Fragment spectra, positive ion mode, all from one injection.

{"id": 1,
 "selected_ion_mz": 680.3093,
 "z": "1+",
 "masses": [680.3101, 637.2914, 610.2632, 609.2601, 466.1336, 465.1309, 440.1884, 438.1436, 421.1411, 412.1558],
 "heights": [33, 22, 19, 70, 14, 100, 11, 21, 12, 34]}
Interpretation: Formula: undetermined. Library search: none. RT 9.3 min.

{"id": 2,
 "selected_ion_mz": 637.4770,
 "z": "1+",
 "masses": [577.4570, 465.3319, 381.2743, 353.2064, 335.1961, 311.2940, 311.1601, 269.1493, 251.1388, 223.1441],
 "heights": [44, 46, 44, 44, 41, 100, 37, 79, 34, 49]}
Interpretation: Best ion formula, uncertain: C39H66NaO5+. This ion alone may not settle the call. RT 9.3 min.

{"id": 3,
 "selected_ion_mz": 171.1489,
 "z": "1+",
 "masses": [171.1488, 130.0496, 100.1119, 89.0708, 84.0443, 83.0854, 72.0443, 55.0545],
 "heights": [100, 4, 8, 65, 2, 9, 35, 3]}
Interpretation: C9H19N2O+; most likely C9H18N2O as [M+H]+. No structure assigned. Confidence 0.88. RT 9.3 min.
Possible structures for C9H18N2O [M+H]+ (probability): 0.27 3-Cyclohexyl-1,1-dimethylurea, CN(C)C(=O)NC1CCCCC1; 0.73 something else
Assigned peaks: 171.1488 = C9H19N2O+ precursor; 100.1119 = C6H14N+; 89.0708 = C3H9N2O+; 83.0854 = C6H11+; 72.0443 = C3H6NO+; 55.0545 = C4H7+

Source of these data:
Sample origin: Alternaria
Acquired on: Q Exactive
Time: 3 weeks
Material: fungal culture extract
Method: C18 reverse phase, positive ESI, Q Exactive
Extract: ethyl acetate
Dataset: Chemical and Genetic Fungal Diversity
